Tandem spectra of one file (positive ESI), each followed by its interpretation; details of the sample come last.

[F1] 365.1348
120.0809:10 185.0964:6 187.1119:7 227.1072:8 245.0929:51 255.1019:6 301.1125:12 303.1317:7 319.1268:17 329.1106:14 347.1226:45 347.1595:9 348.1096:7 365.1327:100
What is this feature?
Tentative composition C17H21N2O7+. A better scan would help confirm this. Retention 3.1 min.

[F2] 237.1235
86.0352:5 86.0966:5[C5H12N+] 120.0809:95[C8H10N+] 149.0607:4[C9H9O2+] 149.0965:4 152.0345:3 163.0753:3 166.0865:100[C9H12NO2+] 191.1198:10 192.1027:3 219.1140:16[C12H15N2O2+] 219.1491:11 220.0975:4[C12H14NO3+] 237.1243:58[precursor]
Best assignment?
Tentatively Ala-phe, CC(N)C(=O)NC(Cc1ccccc1)C(=O)O or a related isomer (C12H16N2O3, [M+H]+). Retention 3.1 min.

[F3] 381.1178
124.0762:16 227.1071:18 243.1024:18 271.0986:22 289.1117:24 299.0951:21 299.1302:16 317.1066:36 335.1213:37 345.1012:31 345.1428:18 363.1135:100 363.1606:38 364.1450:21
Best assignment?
Fragments with one fitting formula: 124.0762 C7H10NO+. Formula: undetermined. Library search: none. Retention 3.2 min.

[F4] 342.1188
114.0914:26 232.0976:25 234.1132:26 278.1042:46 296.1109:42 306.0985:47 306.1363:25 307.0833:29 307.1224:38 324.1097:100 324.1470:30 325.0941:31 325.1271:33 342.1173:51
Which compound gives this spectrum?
Likely formula C15H19NO8 ([M+H]+, ion C15H20NO8+). Retention 3.2 min.

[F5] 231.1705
86.0966:90[C5H12N+] 105.0702:10[C8H9+] 123.0807:29[C8H11O+] 132.1021:100[C6H14NO2+] 151.0756:95 157.1016:12 167.0708:9 168.1022:85[C9H14NO2+] 185.0809:12 185.1649:32[C10H21N2O+] 186.1127:83[C9H16NO3+] 202.1218:16 213.1010:13 231.1711:85[precursor]
Which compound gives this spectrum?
Likely formula C11H22N2O3 ([M+H]+, ion C11H23N2O3+). Class: Carboxylic acids and derivatives. A better scan would help confirm this. Retention 3.2 min.

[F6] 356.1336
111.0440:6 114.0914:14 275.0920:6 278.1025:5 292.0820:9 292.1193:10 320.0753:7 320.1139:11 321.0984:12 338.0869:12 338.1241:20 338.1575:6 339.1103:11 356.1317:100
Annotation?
Neutral losses: H2O to 338.1241. Fragments with one fitting formula: 114.0914 C6H12NO+, 111.0440 C6H7O2+. Formula: undetermined. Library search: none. Retention 3.2 min.

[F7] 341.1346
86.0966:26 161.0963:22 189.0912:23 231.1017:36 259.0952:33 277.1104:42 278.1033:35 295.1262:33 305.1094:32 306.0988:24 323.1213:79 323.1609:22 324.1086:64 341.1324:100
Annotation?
Neutral losses: NH3 to 324.1086, H2O + NH3 to 306.0988. Fragments with one fitting formula: 86.0966 C5H12N+. Commonly read as 86.0966 (leucine or isoleucine immonium), though other structures fit. Formula: undetermined. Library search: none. Retention 3.2 min.

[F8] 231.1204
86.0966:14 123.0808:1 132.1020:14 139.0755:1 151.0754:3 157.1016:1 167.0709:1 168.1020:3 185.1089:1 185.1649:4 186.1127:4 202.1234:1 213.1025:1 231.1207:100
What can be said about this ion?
Fragments with one fitting formula: 157.1016 C12H13+, 86.0966 C5H12N+. Commonly read as 86.0966 (leucine or isoleucine immonium), though other structures fit. Formula: undetermined. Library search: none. Retention 3.2 min.

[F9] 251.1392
86.0967:5[C5H12N+] 88.0394:4[C3H6NO2+] 120.0808:10[C8H10N+] 122.0601:15[C7H8NO+] 138.0553:4[C7H8NO2+] 140.0707:44[C7H10NO2+] 146.0602:16[C9H8NO+] 205.0978:6[C11H13N2O2+] 205.1362:6 215.0823:16 233.0928:54 233.1290:23[C13H17N2O2+] 234.1125:15[C13H16NO3+] 251.1399:100[precursor]
Identity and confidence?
Likely formula C13H18N2O3 ([M+H]+, ion C13H19N2O3+). Retention 3.2 min.
Ranked candidates for C13H18N2O3 [M+H]+: Cladosin C (major tautomer), CC(C)=C1NC(=O)C(C(=N)C=CCC(C)O)=C1O: 0.13; none of these: 0.87

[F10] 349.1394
201.0909:4[C13H13O2+] 213.0911:4[C14H13O2+] 285.1182:6 287.1386:5[C16H19N2O3+] 289.1187:9[C15H17N2O4+] 303.0928:4 303.1335:20[C16H19N2O4+] 305.1483:5 313.1171:6 317.1141:7[C16H17N2O5+] 331.0905:4 331.1290:47[C17H19N2O5+] 331.1667:12 349.1396:100[precursor]
Identity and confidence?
Likely formula C17H20N2O6 ([M+H]+, ion C17H21N2O6+). Retention 3.3 min.

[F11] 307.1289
131.0857:4[C10H11+] 145.1016:4[C11H13+] 173.0970:5[C12H13O+] 215.1071:5[C14H15O2+] 243.1118:5 245.1299:6 261.1227:12[C14H17N2O3+] 262.1081:4[C14H16NO4+] 263.1389:4[C14H19N2O3+] 289.0818:5 289.1185:31[C15H17N2O4+] 289.1536:8 290.1033:7[C15H16NO5+] 307.1292:100[precursor]
Best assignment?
Tentative composition C15H19N2O5+. Retention 3.3 min.

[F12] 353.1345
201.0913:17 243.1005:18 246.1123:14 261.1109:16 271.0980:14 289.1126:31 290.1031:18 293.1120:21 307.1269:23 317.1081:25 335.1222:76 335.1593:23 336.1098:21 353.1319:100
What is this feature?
Formula: undetermined. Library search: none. Retention 3.3 min.

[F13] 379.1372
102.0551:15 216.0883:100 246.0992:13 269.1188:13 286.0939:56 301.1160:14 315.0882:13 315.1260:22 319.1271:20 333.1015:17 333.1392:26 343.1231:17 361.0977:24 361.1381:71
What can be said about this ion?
Fragments with one fitting formula: 102.0551 C4H8NO2+. Formula: undetermined. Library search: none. Retention 3.3 min.

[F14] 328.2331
83.0493:2 87.0441:2 89.0598:99[C4H9O2+] 107.0704:3 133.0860:75[C6H13O3+] 151.0968:2 177.1124:28[C8H17O4+] 195.1231:5[C8H19O5+] 239.1491:5[C10H23O6+] 268.1286:3 283.1755:100[C12H27O7+] 310.0927:2 310.1359:4 328.2365:5[precursor]
What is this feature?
Tentatively CCOCCOCCOCCOCCOCCOCCO (C14H30O7, [M+NH4]+). Class: Organooxygen compounds. Retention 3.3 min.
Ranked candidates for C14H30O7 [M+NH4]+: CCOCCOCCOCCOCCOCCOCCO: 0.63; none of these: 0.37

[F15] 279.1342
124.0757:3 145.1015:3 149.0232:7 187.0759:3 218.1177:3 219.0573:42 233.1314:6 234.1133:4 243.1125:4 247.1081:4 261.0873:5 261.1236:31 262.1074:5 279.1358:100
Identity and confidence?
Ion formula C14H19N2O4+; adduct and structure open. A better scan would help confirm this. Retention 3.4 min.

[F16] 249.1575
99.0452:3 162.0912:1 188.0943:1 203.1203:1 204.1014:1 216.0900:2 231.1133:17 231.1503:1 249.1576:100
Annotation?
Ion formula C12H22N2NaO2+; adduct and structure open. Another ion of the same compound would help confirm this. Retention 3.4 min.

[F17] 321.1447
107.0856:3 229.0994:9 230.1048:11[C13H14N2O2+•] 231.1166:3 231.1584:3 243.1124:3 257.1198:2 271.1092:3 275.1003:4 275.1361:3 289.1187:100[C15H17N2O4+] 303.0963:5 303.1377:19 321.1455:85[precursor]
What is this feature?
Ion formula C16H21N2O5+; adduct and structure open. A better scan would help confirm this. Retention 3.4 min.

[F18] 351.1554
259.0980:5 260.1163:4 273.1228:4[C15H17N2O3+] 287.0951:6 291.1342:4[C15H19N2O4+] 301.1187:12[C16H17N2O4+] 305.1089:8 305.1483:5 315.1294:6 319.1293:51[C16H19N2O5+] 333.1059:11 333.1446:18[C17H21N2O5+] 334.1316:3 351.1561:100[precursor]
Annotation?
Tentative composition C17H23N2O6+. Retention 3.4 min.

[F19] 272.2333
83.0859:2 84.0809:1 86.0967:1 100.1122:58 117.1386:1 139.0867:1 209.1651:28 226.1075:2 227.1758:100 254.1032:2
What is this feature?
Neutral losses: C2H7N to 227.1758. Candidate ion formulas, none certain: C14H30N3O2+ (score 0.82, explains 91%). The first would be C14H29N3O2 as [M+H]+. If C14H30N3O2+: peaks explained: 227.1758 C12H23N2O2+, 209.1651 C12H21N2O+, 100.1122 C6H14N+. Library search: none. Retention 3.4 min.

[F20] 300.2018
86.0965:10 89.0599:100[C4H9O2+] 90.0552:10 123.0918:9 133.0861:58[C6H13O3+] 143.1182:12 177.1125:16 183.1135:10 227.1755:13 236.0915:7 240.1595:14 254.1027:8 282.0982:17 283.1756:37[C12H27O7+]
What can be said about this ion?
Tentative composition C12H30NO7+. Another ion of the same compound would help confirm this. Retention 3.4 min.

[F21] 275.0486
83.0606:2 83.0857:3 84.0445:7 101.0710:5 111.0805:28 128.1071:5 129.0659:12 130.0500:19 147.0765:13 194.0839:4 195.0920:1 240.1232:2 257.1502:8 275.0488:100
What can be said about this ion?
Ion formula C13H11N2O3S+; adduct and structure open. Retention 3.4 min.

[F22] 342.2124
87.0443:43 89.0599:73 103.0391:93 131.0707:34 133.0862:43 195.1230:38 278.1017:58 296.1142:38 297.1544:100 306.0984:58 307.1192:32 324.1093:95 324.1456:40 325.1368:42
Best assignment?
Ion formula C14H32NO8+; adduct and structure open. Retention 3.4 min.

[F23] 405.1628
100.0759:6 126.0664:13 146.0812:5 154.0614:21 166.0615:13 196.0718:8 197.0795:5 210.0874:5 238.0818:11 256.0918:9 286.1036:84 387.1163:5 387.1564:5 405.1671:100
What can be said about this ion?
Fragments with one fitting formula: 154.0614 C6H8N3O2+, 146.0812 C6H12NO3+, 126.0664 C5H8N3O+, 100.0759 C5H10NO+. Formula: undetermined. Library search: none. Retention 3.5 min.

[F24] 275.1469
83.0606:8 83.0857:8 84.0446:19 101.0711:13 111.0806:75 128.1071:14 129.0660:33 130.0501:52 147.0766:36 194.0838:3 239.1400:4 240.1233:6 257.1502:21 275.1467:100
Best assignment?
Ion formula C11H24NaO6+; adduct and structure open. Another ion of the same compound would help confirm this. Retention 3.5 min.

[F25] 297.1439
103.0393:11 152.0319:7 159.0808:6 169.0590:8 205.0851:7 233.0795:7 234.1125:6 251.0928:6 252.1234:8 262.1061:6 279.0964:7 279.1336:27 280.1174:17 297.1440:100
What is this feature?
Neutral losses: NH3 to 280.1174, H2O to 279.1336, H2O + NH3 to 262.1061, CH3NO to 252.1234. Fragments with one fitting formula: 103.0393 C4H7O3+. Formula: undetermined. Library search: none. Retention 3.5 min.

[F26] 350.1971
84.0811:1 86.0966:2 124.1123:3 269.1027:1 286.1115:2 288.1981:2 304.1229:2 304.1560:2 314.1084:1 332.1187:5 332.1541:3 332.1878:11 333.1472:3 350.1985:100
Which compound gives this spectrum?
Neutral losses: H2O to 332.1878, C2H6O to 304.1560. Fragments with one fitting formula: 124.1123 C8H14N+, 86.0966 C5H12N+, 84.0811 C5H10N+. Formula: undetermined. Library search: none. Retention 3.5 min.

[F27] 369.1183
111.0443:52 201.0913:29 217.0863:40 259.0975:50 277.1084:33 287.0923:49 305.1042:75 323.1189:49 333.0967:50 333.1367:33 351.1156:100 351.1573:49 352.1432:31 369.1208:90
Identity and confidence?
Neutral losses: 2 H2O to 333.0967. Fragments with one fitting formula: 111.0443 C6H7O2+. Formula: undetermined. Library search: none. Retention 3.5 min.

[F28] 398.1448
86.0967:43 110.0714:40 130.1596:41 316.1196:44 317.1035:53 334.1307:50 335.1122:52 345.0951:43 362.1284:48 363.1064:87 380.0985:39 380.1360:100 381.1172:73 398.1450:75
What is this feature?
Ion formula C18H24NO9+; adduct and structure open. Retention 3.5 min.

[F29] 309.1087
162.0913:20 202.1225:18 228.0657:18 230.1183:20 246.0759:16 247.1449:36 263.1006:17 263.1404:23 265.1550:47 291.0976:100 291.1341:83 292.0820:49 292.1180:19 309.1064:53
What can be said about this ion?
Tentative composition C14H17N2O6+. Retention 3.6 min.

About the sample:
Source given for the study: environmental samples
MS platform: Q Exactive
Study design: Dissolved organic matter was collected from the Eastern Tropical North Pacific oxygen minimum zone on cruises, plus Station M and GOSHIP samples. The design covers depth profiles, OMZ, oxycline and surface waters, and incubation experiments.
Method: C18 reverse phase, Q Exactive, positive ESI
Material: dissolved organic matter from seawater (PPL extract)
Extract: solid phase extraction (PPL), methanol
Data set: Lab ETNP 2017 and 2018
